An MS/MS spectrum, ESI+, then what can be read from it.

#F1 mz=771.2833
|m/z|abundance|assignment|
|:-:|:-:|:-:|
|771.2851|100|C37H48NaO16+ (precursor)|
|177.0543|18|C10H9O3+|
|574.2010|14||
|147.0444|7|C9H7O2+|
|145.0295|5|C9H5O2+|
|559.1690|5|C24H31O15+|
|323.1124|4||
|524.9649|4||
|710.4975|4||
|106.8864|3||
Result: Ion C37H48NaO16+, likely [M+Na]+ of C37H48O16; structure open. This ion alone may not settle the call. tR 110 s.

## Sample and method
Organism: Solanum tuberosum
Acquired on: Orbitrap
Study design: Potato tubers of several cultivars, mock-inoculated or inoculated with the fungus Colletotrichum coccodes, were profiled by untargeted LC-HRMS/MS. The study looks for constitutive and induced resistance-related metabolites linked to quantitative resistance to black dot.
Material: tuber skin (periderm)
Extract: methanol with 1% acetic acid
